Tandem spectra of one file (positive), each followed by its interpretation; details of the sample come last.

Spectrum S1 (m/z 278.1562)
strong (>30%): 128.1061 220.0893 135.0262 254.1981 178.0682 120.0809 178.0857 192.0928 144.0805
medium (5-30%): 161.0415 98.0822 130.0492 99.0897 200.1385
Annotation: By mass alone: 144.0805 C10H10N+, 120.0809 C8H10N+. Commonly read as 120.0809 (phenylalanine immonium), though other structures fit. Formula candidates: C16H24NOS+, score 0.37. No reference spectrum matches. Observed at 5.2 min.

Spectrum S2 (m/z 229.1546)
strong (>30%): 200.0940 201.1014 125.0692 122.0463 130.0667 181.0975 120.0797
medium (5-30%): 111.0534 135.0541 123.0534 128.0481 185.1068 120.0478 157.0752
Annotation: Best ion formula, uncertain: C11H21N2O3+. This spectrum alone may not be enough to confirm it. Much of the strong signal is not assigned to this ion. Observed at 5.2 min.

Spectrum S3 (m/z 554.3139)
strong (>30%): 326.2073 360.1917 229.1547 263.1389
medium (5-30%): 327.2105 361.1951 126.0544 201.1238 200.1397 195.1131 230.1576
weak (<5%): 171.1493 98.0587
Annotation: Best ion formula, uncertain: C26H44N5O8+. This scan alone may not settle the call. (p = 0.66). Observed at 5.3 min.
Peak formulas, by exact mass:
  126.0544: C6H8NO2+
  229.1547: C11H21N2O3+
  263.1389: C14H19N2O3+

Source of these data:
Source: Photorhabdus or Xenorhabdus
MS platform: impact
Preparation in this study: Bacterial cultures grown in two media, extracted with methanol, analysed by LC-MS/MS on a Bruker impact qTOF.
Material: bacterial culture extract
Method: Bruker impact qTOF LC-MS/MS
Extract: methanol
Dataset: PhotoXeno Thai screen
Tags: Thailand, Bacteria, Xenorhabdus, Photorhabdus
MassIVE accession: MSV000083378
